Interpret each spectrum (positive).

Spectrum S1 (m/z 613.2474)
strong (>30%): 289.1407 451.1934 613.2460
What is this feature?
C27H42NaO14+; most likely C27H42O14 as [M+Na]+. No structure assigned. Observed at 5.1 min.
Peak formulas, by exact mass: 289.1407 C15H22NaO4+; 451.1934 C21H32NaO9+; 613.2460 C27H42NaO14+ (precursor)

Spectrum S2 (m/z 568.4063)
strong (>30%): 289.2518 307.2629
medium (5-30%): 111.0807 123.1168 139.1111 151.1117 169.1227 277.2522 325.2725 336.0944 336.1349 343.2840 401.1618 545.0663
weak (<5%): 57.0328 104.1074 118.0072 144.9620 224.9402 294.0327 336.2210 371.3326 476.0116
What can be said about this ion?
Fragments with one fitting formula: 169.1227 C10H17O2+, 123.1168 C9H15+, 111.0807 C7H11O+. Formula: undetermined. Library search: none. Observed at 5.0 min.

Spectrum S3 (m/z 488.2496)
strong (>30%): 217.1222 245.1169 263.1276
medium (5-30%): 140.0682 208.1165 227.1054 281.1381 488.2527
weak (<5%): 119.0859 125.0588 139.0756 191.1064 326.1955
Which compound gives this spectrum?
C23H38NO10+; most likely C23H34O10 as [M+NH4]+. No structure assigned. Observed at 4.8 min.
Peak formulas, by exact mass: 217.1222 C14H17O2+; 245.1169 C15H17O3+; 263.1276 C15H19O4+; 281.1381 C15H21O5+; 488.2527 C23H38NO10+ (precursor)

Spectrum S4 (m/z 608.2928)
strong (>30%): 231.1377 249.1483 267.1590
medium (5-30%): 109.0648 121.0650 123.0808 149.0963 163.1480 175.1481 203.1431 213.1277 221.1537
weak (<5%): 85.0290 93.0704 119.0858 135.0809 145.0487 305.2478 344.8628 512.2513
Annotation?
Tentative composition C27H46NO14+. Observed at 5.1 min.
Peak formulas, by exact mass: 109.0648 C7H9O+; 121.0650 C8H9O+; 123.0808 C8H11O+; 135.0809 C9H11O+; 149.0963 C10H13O+; 163.1480 C12H19+; 175.1481 C13H19+; 203.1431 C14H19O+; 213.1277 C15H17O+; 221.1537 C14H21O2+; 231.1377 C15H19O2+; 249.1483 C15H21O3+; 267.1590 C15H23O4+

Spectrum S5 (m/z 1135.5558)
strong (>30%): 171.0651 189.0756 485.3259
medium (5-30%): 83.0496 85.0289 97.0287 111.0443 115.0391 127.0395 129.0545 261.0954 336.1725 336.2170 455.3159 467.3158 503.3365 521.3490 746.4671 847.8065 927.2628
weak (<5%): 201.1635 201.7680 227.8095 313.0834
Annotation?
[M+H]+ of C54H86O25; a weak lead is CC(=O)OC1C(O)C(OC2C(OC(=O)C34CCC(C)(C)CC3C3=CCC5C6(C)CC(O)C(OC7OC(CO)C(O)C(O)C7O)C(CO)(CO)C6CCC5(C)C3(C)CC4O)OCC(O)C2O)OC(C)C1OC1OCC(O)C(O)C1O or something close to it. Observed at 5.4 min.
Peak formulas, by exact mass: 83.0496 C5H7O+; 85.0289 C4H5O2+; 97.0287 C5H5O2+; 111.0443 C6H7O2+; 115.0391 C5H7O3+; 127.0395 C6H7O3+; 129.0545 C6H9O3+; 171.0651 C8H11O4+; 189.0756 C8H13O5+; 201.1635 C15H21+; 455.3159 C29H43O4+; 467.3158 C30H43O4+; 485.3259 C30H45O5+; 503.3365 C30H47O6+

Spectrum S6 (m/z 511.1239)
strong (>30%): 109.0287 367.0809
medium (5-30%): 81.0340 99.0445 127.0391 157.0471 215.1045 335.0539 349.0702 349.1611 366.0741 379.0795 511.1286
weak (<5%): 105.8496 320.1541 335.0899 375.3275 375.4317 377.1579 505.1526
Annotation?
Tentative composition C26H23O11+. Observed at 4.8 min.
Peak formulas, by exact mass: 81.0340 C5H5O+; 99.0445 C5H7O2+; 109.0287 C6H5O2+; 127.0391 C6H7O3+; 335.0539 C19H11O6+; 349.0702 C20H13O6+; 367.0809 C20H15O7+; 511.1286 C26H23O11+ (precursor)

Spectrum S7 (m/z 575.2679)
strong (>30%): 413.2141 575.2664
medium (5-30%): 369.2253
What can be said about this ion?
Tentative composition C25H44NaO13+. Observed at 4.9 min.
Peak formulas, by exact mass: 369.2253 C18H34NaO6+; 413.2141 C19H34NaO8+; 575.2664 C25H44NaO13+ (precursor)

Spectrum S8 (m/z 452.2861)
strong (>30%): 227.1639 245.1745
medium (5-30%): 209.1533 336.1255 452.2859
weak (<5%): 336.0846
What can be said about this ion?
Tentative composition C21H42NO9+. Observed at 4.9 min.
Peak formulas, by exact mass: 209.1533 C13H21O2+; 227.1639 C13H23O3+; 245.1745 C13H25O4+; 452.2859 C21H42NO9+ (precursor)

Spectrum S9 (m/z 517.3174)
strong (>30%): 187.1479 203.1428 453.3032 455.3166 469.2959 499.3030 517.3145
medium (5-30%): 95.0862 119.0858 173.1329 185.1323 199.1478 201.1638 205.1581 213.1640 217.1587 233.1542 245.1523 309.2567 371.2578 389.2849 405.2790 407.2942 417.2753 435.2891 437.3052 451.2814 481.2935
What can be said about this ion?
C30H45O7+; most likely C30H44O7 as [M+H]+. No structure assigned. Observed at 5.3 min.
Peak formulas, by exact mass: 95.0862 C7H11+; 119.0858 C9H11+; 173.1329 C13H17+; 185.1323 C14H17+; 187.1479 C14H19+; 199.1478 C15H19+; 201.1638 C15H21+; 203.1428 C14H19O+; 205.1581 C14H21O+; 213.1640 C16H21+; 217.1587 C15H21O+; 233.1542 C15H21O2+; 309.2567 C23H33+; 371.2578 C24H35O3+; 389.2849 C28H37O+; 405.2790 C28H37O2+; 407.2942 C28H39O2+; 435.2891 C29H39O3+; 437.3052 C29H41O3+; 455.3166 C29H43O4+; 469.2959 C29H41O5+; 481.2935 C30H41O5+; 517.3145 C30H45O7+ (precursor)

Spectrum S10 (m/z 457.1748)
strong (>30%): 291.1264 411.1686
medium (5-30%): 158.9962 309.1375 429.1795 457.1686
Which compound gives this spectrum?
Mass differences fit CO to 429.1795, CH2O2 to 411.1686. Formula candidates: C19H29N4O7S+ (score 0.25, explains 89%). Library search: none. Observed at 4.9 min.

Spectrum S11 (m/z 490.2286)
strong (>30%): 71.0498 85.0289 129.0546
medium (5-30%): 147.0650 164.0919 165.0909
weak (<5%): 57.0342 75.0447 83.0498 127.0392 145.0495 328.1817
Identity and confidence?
[M+NH4]+ of C22H32O11; a weak lead is Eugenol rutinoside, C=CCc1ccc(OC2OC(COC3OC(C)C(O)C(O)C3O)C(O)C(O)C2O)c(OC)c1 or something close to it. Observed at 4.8 min.
Chance of each structure for C22H32O11 [M+NH4]+: Eugenol rutinoside, C=CCc1ccc(OC2OC(COC3OC(C)C(O)C(O)C3O)C(O)C(O)C2O)c(OC)c1 0.35; other 0.65
Peak formulas, by exact mass: 57.0342 C3H5O+; 71.0498 C4H7O+; 85.0289 C4H5O2+; 127.0392 C6H7O3+; 129.0546 C6H9O3+; 145.0495 C6H9O4+; 147.0650 C6H11O4+; 164.0919 C6H14NO4+; 165.0909 C10H13O2+

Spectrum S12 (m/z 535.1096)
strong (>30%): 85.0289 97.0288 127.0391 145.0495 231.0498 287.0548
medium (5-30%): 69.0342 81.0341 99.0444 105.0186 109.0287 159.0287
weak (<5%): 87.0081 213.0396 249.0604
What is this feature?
[M+H]+ of C24H22O14; probably UNII-Y21Y84KXUM, O=C(O)CC(=O)OCC1OC(Oc2c(-c3ccc(O)cc3)oc3cc(O)cc(O)c3c2=O)C(O)C(O)C1O or a near isomer. Likely class: Flavonoids. Observed at 5.0 min.
Chance of each structure for C24H22O14 [M+H]+: UNII-Y21Y84KXUM, O=C(O)CC(=O)OCC1OC(Oc2c(-c3ccc(O)cc3)oc3cc(O)cc(O)c3c2=O)C(O)C(O)C1O 0.73; other 0.27
Peak formulas, by exact mass: 69.0342 C4H5O+; 81.0341 C5H5O+; 85.0289 C4H5O2+; 97.0288 C5H5O2+; 99.0444 C5H7O2+; 105.0186 C3H5O4+; 109.0287 C6H5O2+; 127.0391 C6H7O3+; 145.0495 C6H9O4+; 159.0287 C6H7O5+; 231.0498 C9H11O7+; 249.0604 C9H13O8+; 287.0548 C15H11O6+

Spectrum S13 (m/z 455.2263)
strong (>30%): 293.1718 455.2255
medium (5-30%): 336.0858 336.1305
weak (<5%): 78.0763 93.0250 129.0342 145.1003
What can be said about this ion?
Tentative composition C21H36NaO9+. This scan alone may not settle the call. Observed at 5.1 min.
Peak formulas, by exact mass: 145.1003 C11H13+; 293.1718 C15H26NaO4+; 455.2255 C21H36NaO9+ (precursor)

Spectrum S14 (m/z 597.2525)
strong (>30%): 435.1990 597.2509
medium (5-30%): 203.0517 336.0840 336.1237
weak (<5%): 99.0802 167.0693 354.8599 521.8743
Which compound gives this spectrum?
C27H42NaO13+; most likely C27H42O13 as [M+Na]+. No structure assigned. This scan alone may not settle the call. Observed at 5.1 min.
Peak formulas, by exact mass: 99.0802 C6H11O+; 435.1990 C21H32NaO8+; 597.2509 C27H42NaO13+ (precursor)

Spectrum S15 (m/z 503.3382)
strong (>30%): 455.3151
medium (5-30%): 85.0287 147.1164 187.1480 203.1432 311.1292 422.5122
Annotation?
Tentative composition C30H47O6+. Observed at 5.3 min.
Peak formulas, by exact mass: 85.0287 C4H5O2+; 147.1164 C11H15+; 187.1480 C14H19+; 203.1432 C14H19O+; 455.3151 C29H43O4+

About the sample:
Species: Rumex scutatus
MS platform: Orbitrap Fusion
Study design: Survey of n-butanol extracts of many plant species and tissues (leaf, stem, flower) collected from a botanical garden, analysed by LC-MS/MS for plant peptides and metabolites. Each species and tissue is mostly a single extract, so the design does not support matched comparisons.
Material: stem
Setting: botanical garden, adult live plants
Dataset: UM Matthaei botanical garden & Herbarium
